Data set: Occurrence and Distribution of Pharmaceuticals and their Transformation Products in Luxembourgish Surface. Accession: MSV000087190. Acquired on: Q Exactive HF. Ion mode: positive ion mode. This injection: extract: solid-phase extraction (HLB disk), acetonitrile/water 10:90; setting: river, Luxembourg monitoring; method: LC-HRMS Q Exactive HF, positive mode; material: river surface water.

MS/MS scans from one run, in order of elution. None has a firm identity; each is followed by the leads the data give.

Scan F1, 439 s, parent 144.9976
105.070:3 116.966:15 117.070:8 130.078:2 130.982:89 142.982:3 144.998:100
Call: Likely inorganic or metal-containing ion.

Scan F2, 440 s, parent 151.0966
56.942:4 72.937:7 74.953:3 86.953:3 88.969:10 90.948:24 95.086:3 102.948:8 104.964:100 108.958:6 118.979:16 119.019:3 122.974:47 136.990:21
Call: Ion C6H15O4+, likely [M+H]+ of C6H14O4; structure open. Much of the strong signal is not assigned to this ion.

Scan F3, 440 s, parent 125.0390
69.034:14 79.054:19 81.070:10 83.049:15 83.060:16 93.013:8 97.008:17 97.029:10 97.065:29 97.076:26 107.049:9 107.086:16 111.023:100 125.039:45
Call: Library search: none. No confident formula. Neutral losses: C2H4 to 97.008.

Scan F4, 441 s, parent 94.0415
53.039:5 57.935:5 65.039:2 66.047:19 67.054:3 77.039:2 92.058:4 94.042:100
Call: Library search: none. No confident formula. Neutral losses: CO to 66.047. Low-mass fragments fit 77.039 C6H5+, 65.039 C5H5+, 53.039 C4H5+.

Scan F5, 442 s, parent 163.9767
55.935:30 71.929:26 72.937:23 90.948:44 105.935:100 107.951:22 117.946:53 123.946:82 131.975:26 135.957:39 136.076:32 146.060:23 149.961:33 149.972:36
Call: Likely inorganic or metal-containing ion.

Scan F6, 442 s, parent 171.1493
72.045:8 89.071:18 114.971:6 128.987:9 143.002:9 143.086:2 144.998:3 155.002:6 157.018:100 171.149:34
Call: Tentative composition C9H19N2O+. Much of the strong signal is not assigned to this ion.

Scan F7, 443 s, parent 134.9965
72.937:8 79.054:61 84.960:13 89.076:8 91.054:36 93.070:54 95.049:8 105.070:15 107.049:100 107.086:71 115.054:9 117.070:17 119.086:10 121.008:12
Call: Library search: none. No confident formula.

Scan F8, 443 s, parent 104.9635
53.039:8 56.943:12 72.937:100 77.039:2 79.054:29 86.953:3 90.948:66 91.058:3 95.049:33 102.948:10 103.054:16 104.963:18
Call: Likely iron adduct ion: FeCH5O2+.

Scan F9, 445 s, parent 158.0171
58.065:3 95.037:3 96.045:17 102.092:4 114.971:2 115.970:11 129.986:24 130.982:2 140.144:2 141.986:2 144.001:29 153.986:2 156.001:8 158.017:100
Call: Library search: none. No confident formula. Neutral losses: C2H4 to 129.986, C3H6 to 115.970.

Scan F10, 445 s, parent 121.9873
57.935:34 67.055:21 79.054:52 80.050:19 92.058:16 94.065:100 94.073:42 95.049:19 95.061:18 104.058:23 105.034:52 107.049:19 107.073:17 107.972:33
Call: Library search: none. No confident formula.

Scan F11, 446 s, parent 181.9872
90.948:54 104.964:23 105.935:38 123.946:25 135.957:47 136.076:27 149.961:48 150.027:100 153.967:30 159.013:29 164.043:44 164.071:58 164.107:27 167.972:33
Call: Likely inorganic or metal-containing ion.

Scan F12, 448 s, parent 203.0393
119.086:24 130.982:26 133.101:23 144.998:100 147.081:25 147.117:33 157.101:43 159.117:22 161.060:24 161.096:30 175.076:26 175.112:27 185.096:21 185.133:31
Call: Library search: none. No confident formula.

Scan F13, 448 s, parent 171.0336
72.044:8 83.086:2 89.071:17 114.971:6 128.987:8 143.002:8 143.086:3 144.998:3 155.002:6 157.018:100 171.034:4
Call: Likely calcium adduct ion: CaC7H10NNa+.

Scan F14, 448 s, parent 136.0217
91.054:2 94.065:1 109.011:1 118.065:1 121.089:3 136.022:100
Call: Tentative composition C7H6NS+.

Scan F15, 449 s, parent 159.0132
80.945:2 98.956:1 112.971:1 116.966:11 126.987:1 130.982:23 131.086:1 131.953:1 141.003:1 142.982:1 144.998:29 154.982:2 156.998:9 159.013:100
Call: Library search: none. No confident formula. Neutral losses: C2H4 to 130.982, C3H6 to 116.966.
